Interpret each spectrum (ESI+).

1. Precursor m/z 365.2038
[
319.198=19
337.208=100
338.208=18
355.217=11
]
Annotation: Precursor loses CO to 337.208, CH2O2 to 319.198. Formula candidates: C14H29N4O7+ 0.14. Eluted at 8.2 min.

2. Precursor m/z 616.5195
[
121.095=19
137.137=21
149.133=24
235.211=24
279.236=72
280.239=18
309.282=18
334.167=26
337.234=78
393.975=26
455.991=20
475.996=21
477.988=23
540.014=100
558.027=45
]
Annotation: Best ion formula, uncertain: C35H70NO7+. A better scan would help confirm this. Much of the strong signal is not assigned to this ion. Eluted at 8.2 min.

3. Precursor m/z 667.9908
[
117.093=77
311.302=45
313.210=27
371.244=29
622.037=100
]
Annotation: Best ion formula, uncertain: C25H19BrNO16+. Much of the strong signal is not assigned to this ion. Eluted at 9.0 min.

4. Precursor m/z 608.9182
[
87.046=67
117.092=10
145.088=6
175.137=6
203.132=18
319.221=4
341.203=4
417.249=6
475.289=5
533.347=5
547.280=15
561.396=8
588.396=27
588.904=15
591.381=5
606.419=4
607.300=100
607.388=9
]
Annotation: Reads as siloxane background ion. A better scan would help confirm this. (p = 0.91). Eluted at 9.0 min.

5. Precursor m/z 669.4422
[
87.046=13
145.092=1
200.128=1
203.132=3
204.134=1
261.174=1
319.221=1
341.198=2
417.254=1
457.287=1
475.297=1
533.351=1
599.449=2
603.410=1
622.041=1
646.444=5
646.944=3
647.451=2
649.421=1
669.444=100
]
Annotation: Best ion formula, uncertain: C40H61O8+. A better scan would help confirm this. Eluted at 9.2 min.

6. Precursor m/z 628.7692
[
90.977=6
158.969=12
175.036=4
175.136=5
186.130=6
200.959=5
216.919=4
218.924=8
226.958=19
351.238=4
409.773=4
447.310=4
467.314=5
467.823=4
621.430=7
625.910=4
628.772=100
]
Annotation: Reads as inorganic or metal-containing ion. A better scan would help confirm this. (p = 0.67). Eluted at 10.4 min.

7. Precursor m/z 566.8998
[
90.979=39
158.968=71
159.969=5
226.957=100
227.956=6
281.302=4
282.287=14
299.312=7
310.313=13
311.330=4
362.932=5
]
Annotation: Reads as inorganic or metal-containing ion. (p = 0.80). Eluted at 10.5 min.

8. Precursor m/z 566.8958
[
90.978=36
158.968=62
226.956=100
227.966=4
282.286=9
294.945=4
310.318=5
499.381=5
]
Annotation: Reads as inorganic or metal-containing ion. (p = 0.80). Eluted at 10.6 min.

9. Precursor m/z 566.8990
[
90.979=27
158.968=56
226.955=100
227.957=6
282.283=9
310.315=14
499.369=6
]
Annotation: Reads as inorganic or metal-containing ion. (p = 0.80). Eluted at 10.6 min.

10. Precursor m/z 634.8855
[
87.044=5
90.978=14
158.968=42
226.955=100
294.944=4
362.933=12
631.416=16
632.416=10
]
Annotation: Reads as inorganic or metal-containing ion. (p = 0.80). Eluted at 10.6 min.

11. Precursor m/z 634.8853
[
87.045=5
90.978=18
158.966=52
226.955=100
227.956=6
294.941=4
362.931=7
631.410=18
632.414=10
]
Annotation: Reads as inorganic or metal-containing ion. (p = 0.80). Eluted at 11.1 min.

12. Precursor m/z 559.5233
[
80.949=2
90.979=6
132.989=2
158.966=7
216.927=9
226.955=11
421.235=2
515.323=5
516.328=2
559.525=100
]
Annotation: Reads as inorganic or metal-containing ion. (p = 0.80). Eluted at 11.1 min.

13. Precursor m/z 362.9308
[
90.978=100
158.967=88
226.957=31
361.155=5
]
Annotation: Reads as inorganic or metal-containing ion. (p = 0.80). Eluted at 11.2 min.

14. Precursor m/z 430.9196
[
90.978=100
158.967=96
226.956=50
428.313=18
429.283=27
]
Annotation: Reads as salt cluster ion (C6H6O12Na7+). (p = 0.84). Eluted at 11.2 min.

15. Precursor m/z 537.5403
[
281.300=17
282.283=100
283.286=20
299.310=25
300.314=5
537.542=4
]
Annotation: Ion formula C34H69N2O2+; adduct and structure open. A better scan would help confirm this. Much of the strong signal is not assigned to this ion. Eluted at 11.2 min.

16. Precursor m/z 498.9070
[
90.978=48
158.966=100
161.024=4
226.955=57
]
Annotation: Reads as salt cluster ion (C7H3O10F6Na6+). (p = 0.96). Eluted at 11.3 min.

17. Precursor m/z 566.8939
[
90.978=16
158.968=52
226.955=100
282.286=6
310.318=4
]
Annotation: Reads as inorganic or metal-containing ion. (p = 0.80). Eluted at 11.3 min.

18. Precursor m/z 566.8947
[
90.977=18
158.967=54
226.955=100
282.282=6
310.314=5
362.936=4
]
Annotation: Reads as inorganic or metal-containing ion. (p = 0.80). Eluted at 11.3 min.

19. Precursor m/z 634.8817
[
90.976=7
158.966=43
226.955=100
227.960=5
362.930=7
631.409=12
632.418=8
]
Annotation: Reads as inorganic or metal-containing ion. (p = 0.80). Eluted at 11.3 min.

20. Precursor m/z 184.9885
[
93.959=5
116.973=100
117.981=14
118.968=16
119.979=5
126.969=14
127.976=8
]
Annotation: Reads as inorganic or metal-containing ion. (p = 0.80). Eluted at 11.3 min.

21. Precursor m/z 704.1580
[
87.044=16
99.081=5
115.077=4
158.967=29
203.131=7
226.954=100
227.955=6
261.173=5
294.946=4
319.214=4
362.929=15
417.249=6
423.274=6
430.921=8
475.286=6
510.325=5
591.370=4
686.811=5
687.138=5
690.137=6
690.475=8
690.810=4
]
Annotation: Small ions: 99.081 C6H11O+, 87.044 C4H7O2+. Eluted at 11.5 min.

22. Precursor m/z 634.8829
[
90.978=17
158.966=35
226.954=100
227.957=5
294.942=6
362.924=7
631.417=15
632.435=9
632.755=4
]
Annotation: Reads as inorganic or metal-containing ion. (p = 0.80). Eluted at 11.6 min.

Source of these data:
Species: Mus musculus
MS platform: maXis
Preparation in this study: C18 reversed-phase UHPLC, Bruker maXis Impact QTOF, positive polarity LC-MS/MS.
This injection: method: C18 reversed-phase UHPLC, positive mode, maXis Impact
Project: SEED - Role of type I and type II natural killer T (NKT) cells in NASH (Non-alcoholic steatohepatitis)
